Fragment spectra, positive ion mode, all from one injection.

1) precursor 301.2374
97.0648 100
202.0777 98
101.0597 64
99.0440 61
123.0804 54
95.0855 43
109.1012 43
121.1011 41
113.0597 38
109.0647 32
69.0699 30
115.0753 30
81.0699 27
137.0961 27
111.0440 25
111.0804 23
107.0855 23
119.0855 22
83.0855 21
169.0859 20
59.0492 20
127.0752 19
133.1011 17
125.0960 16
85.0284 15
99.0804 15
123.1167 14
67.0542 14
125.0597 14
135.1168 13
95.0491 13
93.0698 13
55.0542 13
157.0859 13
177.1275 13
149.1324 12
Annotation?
Likely formula C17H32O4 ([M+H]+, ion C17H33O4+). It comes off at 11.2 min.
Peaks:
157.0859 C8H13O3+
149.1324 C11H17+
137.0961 C9H13O+
135.1168 C10H15+
133.1011 C10H13+
127.0752 C7H11O2+
125.0960 C8H13O+
125.0597 C7H9O2+
123.1167 C9H15+
119.0855 C9H11+
115.0753 C6H11O2+
113.0597 C6H9O2+
111.0804 C7H11O+
111.0440 C6H7O2+
109.1012 C8H13+
109.0647 C7H9O+
107.0855 C8H11+
101.0597 C5H9O2+
99.0804 C6H11O+
99.0440 C5H7O2+
97.0648 C6H9O+
95.0855 C7H11+
95.0491 C6H7O+
93.0698 C7H9+
85.0284 C4H5O2+
83.0855 C6H11+
81.0699 C6H9+
69.0699 C5H9+
67.0542 C5H7+
59.0492 C3H7O+
55.0542 C4H7+

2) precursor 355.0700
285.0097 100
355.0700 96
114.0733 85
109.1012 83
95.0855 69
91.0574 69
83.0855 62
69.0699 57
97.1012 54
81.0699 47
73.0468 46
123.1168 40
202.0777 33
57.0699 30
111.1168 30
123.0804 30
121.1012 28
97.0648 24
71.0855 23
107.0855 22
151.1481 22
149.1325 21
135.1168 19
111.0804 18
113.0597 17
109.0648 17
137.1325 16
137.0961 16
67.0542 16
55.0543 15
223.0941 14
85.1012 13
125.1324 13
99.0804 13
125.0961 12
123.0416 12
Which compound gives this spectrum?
Small ions: 151.1481 C11H19+, 149.1325 C11H17+, 137.1325 C10H17+, 137.0961 C9H13O+, 135.1168 C10H15+, 125.1324 C9H17+, 125.0961 C8H13O+, 123.1168 C9H15+, 113.0597 C6H9O2+, 111.1168 C8H15+, 111.0804 C7H11O+, 109.1012 C8H13+, 109.0648 C7H9O+, 107.0855 C8H11+, 99.0804 C6H11O+, 97.1012 C7H13+, 97.0648 C6H9O+, 95.0855 C7H11+, 85.1012 C6H13+, 83.0855 C6H11+, 81.0699 C6H9+, 71.0855 C5H11+, 69.0699 C5H9+, 67.0542 C5H7+, 57.0699 C4H9+, 55.0543 C4H7+. No confident formula. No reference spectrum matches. It comes off at 11.2 min.

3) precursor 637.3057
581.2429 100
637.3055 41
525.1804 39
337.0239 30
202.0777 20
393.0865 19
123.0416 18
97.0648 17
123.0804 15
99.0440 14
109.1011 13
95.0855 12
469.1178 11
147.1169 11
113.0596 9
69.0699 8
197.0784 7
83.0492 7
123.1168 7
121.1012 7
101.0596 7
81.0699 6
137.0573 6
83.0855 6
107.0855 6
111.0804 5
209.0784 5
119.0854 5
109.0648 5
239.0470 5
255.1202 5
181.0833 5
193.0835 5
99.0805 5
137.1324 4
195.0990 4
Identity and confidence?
[M+H]+ of C33H50O8P2; best candidate, uncertain: CC(C)(C)c1ccc(OP2(=O)OCC3(CO2)COP(=O)(Oc2ccc(C(C)(C)C)cc2C(C)(C)C)OC3)c(C(C)(C)C)c1. A better scan would help confirm this. It comes off at 11.0 min.
Structure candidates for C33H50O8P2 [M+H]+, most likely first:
CC(C)(C)c1ccc(OP2(=O)OCC3(CO2)COP(=O)(Oc2ccc(C(C)(C)C)cc2C(C)(C)C)OC3)c(C(C)(C)C)c1: 0.60
something else: 0.40
Peaks:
637.3055 C33H51O8P2+ (precursor)
581.2429 C29H43O8P2+ (loss of C4H8)
525.1804 C25H35O8P2+
469.1178 C21H27O8P2+
393.0865 C15H23O8P2+
337.0239 C11H15O8P2+
239.0470 C11H12O4P+
147.1169 C11H15+
137.1324 C10H17+
123.1168 C9H15+
119.0854 C9H11+
113.0596 C6H9O2+
111.0804 C7H11O+
109.1011 C8H13+
109.0648 C7H9O+
107.0855 C8H11+
101.0596 C5H9O2+
99.0805 C6H11O+
99.0440 C5H7O2+
97.0648 C6H9O+
95.0855 C7H11+
83.0855 C6H11+
83.0492 C5H7O+
81.0699 C6H9+
69.0699 C5H9+

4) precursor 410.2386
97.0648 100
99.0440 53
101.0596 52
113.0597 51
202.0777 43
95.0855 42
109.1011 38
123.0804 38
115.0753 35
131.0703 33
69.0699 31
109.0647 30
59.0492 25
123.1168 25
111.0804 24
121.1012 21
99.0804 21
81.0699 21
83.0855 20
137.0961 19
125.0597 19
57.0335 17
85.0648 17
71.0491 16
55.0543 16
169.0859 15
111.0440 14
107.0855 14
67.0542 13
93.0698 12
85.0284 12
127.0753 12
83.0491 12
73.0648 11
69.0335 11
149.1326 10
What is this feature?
Likely formula C18H32O9 ([M+NH4]+, ion C18H36NO9+). It comes off at 11.0 min.
Peaks:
169.0859 C9H13O3+
149.1326 C11H17+
137.0961 C9H13O+
131.0703 C6H11O3+
127.0753 C7H11O2+
125.0597 C7H9O2+
123.1168 C9H15+
115.0753 C6H11O2+
113.0597 C6H9O2+
111.0804 C7H11O+
111.0440 C6H7O2+
109.1011 C8H13+
109.0647 C7H9O+
107.0855 C8H11+
101.0596 C5H9O2+
99.0804 C6H11O+
99.0440 C5H7O2+
97.0648 C6H9O+
95.0855 C7H11+
93.0698 C7H9+
85.0648 C5H9O+
85.0284 C4H5O2+
83.0855 C6H11+
83.0491 C5H7O+
81.0699 C6H9+
73.0648 C4H9O+
71.0491 C4H7O+
69.0699 C5H9+
69.0335 C4H5O+
67.0542 C5H7+
59.0492 C3H7O+
57.0335 C3H5O+
55.0543 C4H7+

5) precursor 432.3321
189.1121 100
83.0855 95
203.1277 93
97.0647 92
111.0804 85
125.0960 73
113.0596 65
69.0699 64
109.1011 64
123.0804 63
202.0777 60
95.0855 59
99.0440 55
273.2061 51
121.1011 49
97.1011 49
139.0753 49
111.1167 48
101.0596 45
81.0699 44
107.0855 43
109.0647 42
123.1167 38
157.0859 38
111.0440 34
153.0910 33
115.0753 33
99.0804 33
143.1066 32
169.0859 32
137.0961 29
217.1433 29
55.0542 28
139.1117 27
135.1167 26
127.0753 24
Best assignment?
Likely formula C23H42O6 ([M+NH4]+, ion C23H46NO6+). It comes off at 11.1 min.
Peaks:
273.2061 C15H29O4+
217.1433 C11H21O4+
203.1277 C10H19O4+
189.1121 C9H17O4+
169.0859 C9H13O3+
157.0859 C8H13O3+
153.0910 C9H13O2+
143.1066 C8H15O2+
139.1117 C9H15O+
139.0753 C8H11O2+
137.0961 C9H13O+
135.1167 C10H15+
127.0753 C7H11O2+
125.0960 C8H13O+
123.1167 C9H15+
115.0753 C6H11O2+
113.0596 C6H9O2+
111.1167 C8H15+
111.0804 C7H11O+
111.0440 C6H7O2+
109.1011 C8H13+
109.0647 C7H9O+
107.0855 C8H11+
101.0596 C5H9O2+
99.0804 C6H11O+
99.0440 C5H7O2+
97.1011 C7H13+
97.0647 C6H9O+
95.0855 C7H11+
83.0855 C6H11+
81.0699 C6H9+
69.0699 C5H9+
55.0542 C4H7+

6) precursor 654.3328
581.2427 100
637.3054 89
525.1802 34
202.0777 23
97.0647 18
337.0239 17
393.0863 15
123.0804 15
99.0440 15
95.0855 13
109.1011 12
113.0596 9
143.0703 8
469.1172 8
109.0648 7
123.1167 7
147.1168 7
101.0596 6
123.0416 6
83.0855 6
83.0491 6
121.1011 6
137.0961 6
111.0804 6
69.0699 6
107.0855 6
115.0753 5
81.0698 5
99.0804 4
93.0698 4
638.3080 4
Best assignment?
Tentative composition C33H54NO8P2+. A better scan would help confirm this. It comes off at 11.0 min.
Peaks:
637.3054 C33H51O8P2+ (loss of NH3)
581.2427 C29H43O8P2+ (loss of C4H11N)
525.1802 C25H35O8P2+
469.1172 C21H27O8P2+
393.0863 C15H23O8P2+
337.0239 C11H15O8P2+
147.1168 C11H15+
143.0703 C7H11O3+
137.0961 C9H13O+
123.1167 C9H15+
115.0753 C6H11O2+
113.0596 C6H9O2+
111.0804 C7H11O+
109.1011 C8H13+
109.0648 C7H9O+
107.0855 C8H11+
101.0596 C5H9O2+
99.0804 C6H11O+
99.0440 C5H7O2+
97.0647 C6H9O+
95.0855 C7H11+
93.0698 C7H9+
83.0855 C6H11+
83.0491 C5H7O+
81.0698 C6H9+
69.0699 C5H9+

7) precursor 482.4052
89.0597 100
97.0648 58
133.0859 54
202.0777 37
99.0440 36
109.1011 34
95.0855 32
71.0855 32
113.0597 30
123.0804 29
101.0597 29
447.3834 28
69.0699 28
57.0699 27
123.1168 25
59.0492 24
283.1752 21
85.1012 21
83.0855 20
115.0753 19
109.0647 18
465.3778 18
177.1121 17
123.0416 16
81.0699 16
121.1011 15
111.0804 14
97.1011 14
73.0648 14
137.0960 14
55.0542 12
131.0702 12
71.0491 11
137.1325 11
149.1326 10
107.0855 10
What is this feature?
Likely formula C25H52O7 ([M+NH4]+, ion C25H56NO7+). Likely class: Organooxygen compounds. A better scan would help confirm this. It comes off at 11.0 min.
Structure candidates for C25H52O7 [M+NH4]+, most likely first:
CCCCCCCCCCCCCOCCOCCOCCOCCOCCOCCO: 0.22
CCCCCCCCCCCC(C)OCCOCCOCCOCCOCCOCCO (in silico): 0.06
something else: 0.72
Peaks:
465.3778 C25H53O7+ (loss of NH3)
283.1752 C12H27O7+
149.1326 C11H17+
137.1325 C10H17+
137.0960 C9H13O+
131.0702 C6H11O3+
123.1168 C9H15+
115.0753 C6H11O2+
113.0597 C6H9O2+
111.0804 C7H11O+
109.1011 C8H13+
109.0647 C7H9O+
107.0855 C8H11+
101.0597 C5H9O2+
99.0440 C5H7O2+
97.1011 C7H13+
97.0648 C6H9O+
95.0855 C7H11+
85.1012 C6H13+
83.0855 C6H11+
81.0699 C6H9+
73.0648 C4H9O+
71.0855 C5H11+
71.0491 C4H7O+
69.0699 C5H9+
59.0492 C3H7O+
57.0699 C4H9+
55.0542 C4H7+

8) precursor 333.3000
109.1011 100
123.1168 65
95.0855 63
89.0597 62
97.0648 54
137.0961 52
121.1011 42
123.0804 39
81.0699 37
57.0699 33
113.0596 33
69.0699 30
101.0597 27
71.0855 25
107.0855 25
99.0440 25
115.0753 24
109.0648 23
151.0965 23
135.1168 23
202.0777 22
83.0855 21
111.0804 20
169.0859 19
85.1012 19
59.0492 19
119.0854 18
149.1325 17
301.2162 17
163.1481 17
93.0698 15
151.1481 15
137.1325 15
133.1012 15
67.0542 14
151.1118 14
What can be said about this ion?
[M+H]+ of C19H40O4; a weak lead is 2-[2-(2-tridecoxyethoxy)ethoxy]ethanol, CCCCCCCCCCCCCOCCOCCOCCO or something close to it. Likely class: Organooxygen compounds. A better scan would help confirm this. It comes off at 11.1 min.
Structure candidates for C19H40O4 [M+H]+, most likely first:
2-[2-(2-tridecoxyethoxy)ethoxy]ethanol, CCCCCCCCCCCCCOCCOCCOCCO: 0.51
2-[2-[2-(11-methyldodecoxy)ethoxy]ethoxy]ethanol, CC(C)CCCCCCCCCCOCCOCCOCCO: 0.06
something else: 0.43
Peaks:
163.1481 C12H19+
151.1481 C11H19+
151.1118 C10H15O+
151.0965 C6H15O4+
149.1325 C11H17+
137.1325 C10H17+
137.0961 C9H13O+
135.1168 C10H15+
133.1012 C10H13+
123.1168 C9H15+
119.0854 C9H11+
115.0753 C6H11O2+
113.0596 C6H9O2+
111.0804 C7H11O+
109.1011 C8H13+
109.0648 C7H9O+
107.0855 C8H11+
101.0597 C5H9O2+
99.0440 C5H7O2+
97.0648 C6H9O+
95.0855 C7H11+
93.0698 C7H9+
85.1012 C6H13+
83.0855 C6H11+
81.0699 C6H9+
71.0855 C5H11+
69.0699 C5H9+
67.0542 C5H7+
59.0492 C3H7O+
57.0699 C4H9+

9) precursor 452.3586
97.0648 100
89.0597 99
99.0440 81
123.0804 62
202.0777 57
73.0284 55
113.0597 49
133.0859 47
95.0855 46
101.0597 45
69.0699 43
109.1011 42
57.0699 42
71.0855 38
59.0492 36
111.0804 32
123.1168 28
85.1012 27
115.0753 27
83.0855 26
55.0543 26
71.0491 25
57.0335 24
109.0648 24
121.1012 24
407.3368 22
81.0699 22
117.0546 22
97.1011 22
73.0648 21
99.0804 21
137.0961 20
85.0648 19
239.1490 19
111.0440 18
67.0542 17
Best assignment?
Likely formula C23H46O7 ([M+NH4]+, ion C23H50NO7+). Likely class: Carboxylic acids and derivatives. A better scan would help confirm this. It comes off at 11.1 min.
Structure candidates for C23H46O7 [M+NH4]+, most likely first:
CCCCCCCCCCCCOCCOCCOCCOCCOCCOC=O (in silico): 0.07
C=CCCCCCCCCCOCCOCCOCCOCCOCCOCCO: 0.06
something else: 0.87
Peaks:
407.3368 C22H47O6+ (loss of CH3NO)
239.1490 C10H23O6+
137.0961 C9H13O+
133.0859 C6H13O3+
123.1168 C9H15+
117.0546 C5H9O3+
115.0753 C6H11O2+
113.0597 C6H9O2+
111.0804 C7H11O+
111.0440 C6H7O2+
109.1011 C8H13+
109.0648 C7H9O+
101.0597 C5H9O2+
99.0804 C6H11O+
99.0440 C5H7O2+
97.1011 C7H13+
97.0648 C6H9O+
95.0855 C7H11+
89.0597 C4H9O2+
85.1012 C6H13+
85.0648 C5H9O+
83.0855 C6H11+
81.0699 C6H9+
73.0648 C4H9O+
73.0284 C3H5O2+
71.0855 C5H11+
71.0491 C4H7O+
69.0699 C5H9+
67.0542 C5H7+
59.0492 C3H7O+
57.0699 C4H9+
57.0335 C3H5O+
55.0543 C4H7+

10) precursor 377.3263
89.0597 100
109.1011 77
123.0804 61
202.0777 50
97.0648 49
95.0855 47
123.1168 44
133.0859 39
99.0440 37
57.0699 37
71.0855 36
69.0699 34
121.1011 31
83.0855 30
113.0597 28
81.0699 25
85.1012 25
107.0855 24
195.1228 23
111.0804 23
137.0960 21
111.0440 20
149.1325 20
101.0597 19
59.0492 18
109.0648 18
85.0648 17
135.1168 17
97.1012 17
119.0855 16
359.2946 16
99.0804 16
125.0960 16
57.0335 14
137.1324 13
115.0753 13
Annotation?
Likely formula C21H44O5 ([M+H]+, ion C21H45O5+). Likely class: Organooxygen compounds. A better scan would help confirm this. It comes off at 11.1 min.
Structure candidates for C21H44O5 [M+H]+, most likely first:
2-[2-[2-(2-tridecoxyethoxy)ethoxy]ethoxy]ethanol, CCCCCCCCCCCCCOCCOCCOCCOCCO: 0.42
2-[2-[2-[2-(11-methyldodecoxy)ethoxy]ethoxy]ethoxy]ethanol, CC(C)CCCCCCCCCCOCCOCCOCCOCCO: 0.03
something else: 0.55
Peaks:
195.1228 C8H19O5+
149.1325 C11H17+
137.1324 C10H17+
137.0960 C9H13O+
135.1168 C10H15+
125.0960 C8H13O+
123.1168 C9H15+
119.0855 C9H11+
115.0753 C6H11O2+
113.0597 C6H9O2+
111.0804 C7H11O+
111.0440 C6H7O2+
109.1011 C8H13+
109.0648 C7H9O+
107.0855 C8H11+
101.0597 C5H9O2+
99.0804 C6H11O+
99.0440 C5H7O2+
97.1012 C7H13+
97.0648 C6H9O+
95.0855 C7H11+
85.1012 C6H13+
85.0648 C5H9O+
83.0855 C6H11+
81.0699 C6H9+
71.0855 C5H11+
69.0699 C5H9+
59.0492 C3H7O+
57.0699 C4H9+
57.0335 C3H5O+

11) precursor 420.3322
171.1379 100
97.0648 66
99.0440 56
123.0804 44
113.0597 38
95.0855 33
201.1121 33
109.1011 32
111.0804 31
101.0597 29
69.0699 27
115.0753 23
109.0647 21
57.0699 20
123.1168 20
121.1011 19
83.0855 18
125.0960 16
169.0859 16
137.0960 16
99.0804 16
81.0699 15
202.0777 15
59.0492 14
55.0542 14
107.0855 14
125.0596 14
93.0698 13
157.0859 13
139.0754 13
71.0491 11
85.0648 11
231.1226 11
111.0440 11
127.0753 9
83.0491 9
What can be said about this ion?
[M+NH4]+ of C22H42O6; a weak lead is Bis(2-butoxyethyl) decanedioate, CCCCOCCOC(=O)CCCCCCCCC(=O)OCCOCCCC or something close to it. Likely class: Fatty Acyls. A better scan would help confirm this. It comes off at 11.1 min.
Peaks:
231.1226 C11H19O5+
201.1121 C10H17O4+
171.1379 C10H19O2+
169.0859 C9H13O3+
157.0859 C8H13O3+
139.0754 C8H11O2+
137.0960 C9H13O+
127.0753 C7H11O2+
125.0960 C8H13O+
125.0596 C7H9O2+
123.1168 C9H15+
115.0753 C6H11O2+
113.0597 C6H9O2+
111.0804 C7H11O+
111.0440 C6H7O2+
109.1011 C8H13+
109.0647 C7H9O+
107.0855 C8H11+
101.0597 C5H9O2+
99.0804 C6H11O+
99.0440 C5H7O2+
97.0648 C6H9O+
95.0855 C7H11+
93.0698 C7H9+
85.0648 C5H9O+
83.0855 C6H11+
83.0491 C5H7O+
81.0699 C6H9+
71.0491 C4H7O+
69.0699 C5H9+
59.0492 C3H7O+
57.0699 C4H9+
55.0542 C4H7+

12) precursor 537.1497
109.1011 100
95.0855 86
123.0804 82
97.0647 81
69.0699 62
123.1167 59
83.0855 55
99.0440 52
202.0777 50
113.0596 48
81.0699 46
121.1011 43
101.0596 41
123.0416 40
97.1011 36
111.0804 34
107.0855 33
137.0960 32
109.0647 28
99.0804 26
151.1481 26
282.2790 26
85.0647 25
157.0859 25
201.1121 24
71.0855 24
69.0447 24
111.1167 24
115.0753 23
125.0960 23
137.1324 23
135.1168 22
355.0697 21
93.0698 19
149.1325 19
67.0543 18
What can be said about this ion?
Likely siloxane background ion. A better scan would help confirm this. It comes off at 11.2 min.

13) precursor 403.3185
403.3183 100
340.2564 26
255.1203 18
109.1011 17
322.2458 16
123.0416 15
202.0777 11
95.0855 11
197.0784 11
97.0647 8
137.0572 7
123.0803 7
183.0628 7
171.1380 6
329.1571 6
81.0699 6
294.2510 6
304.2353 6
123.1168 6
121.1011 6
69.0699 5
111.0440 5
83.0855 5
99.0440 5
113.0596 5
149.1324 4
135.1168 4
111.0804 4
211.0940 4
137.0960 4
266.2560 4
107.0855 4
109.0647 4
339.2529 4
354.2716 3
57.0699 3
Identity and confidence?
Likely formula C24H44O3 ([M+Na]+, ion C24H44NaO3+). Another ion of the same compound would help confirm this. It comes off at 11.1 min.
Peaks:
403.3183 C24H44NaO3+ (precursor)
171.1380 C10H19O2+
149.1324 C11H17+
137.0960 C9H13O+
137.0572 C6H10NaO2+
135.1168 C10H15+
123.1168 C9H15+
123.0416 C5H8NaO2+
113.0596 C6H9O2+
111.0804 C7H11O+
111.0440 C6H7O2+
109.1011 C8H13+
109.0647 C7H9O+
107.0855 C8H11+
99.0440 C5H7O2+
97.0647 C6H9O+
95.0855 C7H11+
83.0855 C6H11+
81.0699 C6H9+
69.0699 C5H9+
57.0699 C4H9+

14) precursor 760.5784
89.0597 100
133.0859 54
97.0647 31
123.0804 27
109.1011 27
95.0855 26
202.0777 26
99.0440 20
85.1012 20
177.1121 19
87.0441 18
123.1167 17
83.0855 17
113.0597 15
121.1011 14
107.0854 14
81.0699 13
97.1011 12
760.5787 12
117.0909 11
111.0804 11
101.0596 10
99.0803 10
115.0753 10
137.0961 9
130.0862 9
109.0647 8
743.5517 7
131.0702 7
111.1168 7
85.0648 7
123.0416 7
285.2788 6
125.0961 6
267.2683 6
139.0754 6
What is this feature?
Likely formula C38H78O13 ([M+NH4]+, ion C38H82NO13+). It comes off at 11.2 min.
Structure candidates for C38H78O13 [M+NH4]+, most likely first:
CCCCCCCCCCCCCCOCCOCCOCCOCCOCCOCCOCCOCCOCCOCCOCCOCCO: 0.20
something else: 0.80
Peaks:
760.5787 C38H82NO13+ (precursor)
743.5517 C38H79O13+ (loss of NH3)
285.2788 C18H37O2+
267.2683 C18H35O+
177.1121 C8H17O4+
139.0754 C8H11O2+
137.0961 C9H13O+
133.0859 C6H13O3+
131.0702 C6H11O3+
125.0961 C8H13O+
123.1167 C9H15+
117.0909 C6H13O2+
115.0753 C6H11O2+
113.0597 C6H9O2+
111.1168 C8H15+
111.0804 C7H11O+
109.1011 C8H13+
109.0647 C7H9O+
107.0854 C8H11+
101.0596 C5H9O2+
99.0803 C6H11O+
99.0440 C5H7O2+
97.1011 C7H13+
97.0647 C6H9O+
95.0855 C7H11+
89.0597 C4H9O2+
87.0441 C4H7O2+
85.1012 C6H13+
85.0648 C5H9O+
83.0855 C6H11+
81.0699 C6H9+

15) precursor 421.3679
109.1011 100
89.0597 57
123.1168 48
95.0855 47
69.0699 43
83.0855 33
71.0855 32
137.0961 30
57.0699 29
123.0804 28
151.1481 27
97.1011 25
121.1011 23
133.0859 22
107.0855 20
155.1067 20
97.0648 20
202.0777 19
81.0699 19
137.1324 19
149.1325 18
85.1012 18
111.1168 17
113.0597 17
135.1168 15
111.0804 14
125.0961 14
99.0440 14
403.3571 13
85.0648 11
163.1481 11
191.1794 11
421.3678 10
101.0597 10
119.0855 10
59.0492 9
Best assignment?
Likely formula C27H48O3 ([M+H]+, ion C27H49O3+). It comes off at 11.0 min.
Peaks:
421.3678 C27H49O3+ (precursor)
403.3571 C27H47O2+ (loss of H2O)
191.1794 C14H23+
163.1481 C12H19+
155.1067 C9H15O2+
151.1481 C11H19+
149.1325 C11H17+
137.1324 C10H17+
137.0961 C9H13O+
135.1168 C10H15+
125.0961 C8H13O+
123.1168 C9H15+
119.0855 C9H11+
113.0597 C6H9O2+
111.1168 C8H15+
111.0804 C7H11O+
109.1011 C8H13+
107.0855 C8H11+
101.0597 C5H9O2+
99.0440 C5H7O2+
97.1011 C7H13+
97.0648 C6H9O+
95.0855 C7H11+
85.1012 C6H13+
85.0648 C5H9O+
83.0855 C6H11+
81.0699 C6H9+
71.0855 C5H11+
69.0699 C5H9+
59.0492 C3H7O+
57.0699 C4H9+

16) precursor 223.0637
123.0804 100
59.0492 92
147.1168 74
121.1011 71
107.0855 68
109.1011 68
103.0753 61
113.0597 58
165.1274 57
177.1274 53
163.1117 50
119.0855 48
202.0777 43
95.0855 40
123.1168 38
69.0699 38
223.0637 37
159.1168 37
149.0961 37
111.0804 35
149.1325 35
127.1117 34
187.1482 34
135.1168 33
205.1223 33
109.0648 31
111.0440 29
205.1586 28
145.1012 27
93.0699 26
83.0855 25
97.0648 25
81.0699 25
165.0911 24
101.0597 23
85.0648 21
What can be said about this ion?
Small ions: 127.1117 C8H15O+, 119.0855 C9H11+, 113.0597 C6H9O2+, 111.0804 C7H11O+, 109.0648 C7H9O+, 107.0855 C8H11+, 103.0753 C5H11O2+, 101.0597 C5H9O2+, 97.0648 C6H9O+, 95.0855 C7H11+, 93.0699 C7H9+, 85.0648 C5H9O+, 83.0855 C6H11+, 81.0699 C6H9+, 69.0699 C5H9+, 59.0492 C3H7O+. No confident formula. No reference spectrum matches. It comes off at 11.2 min.

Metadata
Source given for the study: environmental samples
Method: laboratory 19
Extract: PPL solid-phase extraction
Material: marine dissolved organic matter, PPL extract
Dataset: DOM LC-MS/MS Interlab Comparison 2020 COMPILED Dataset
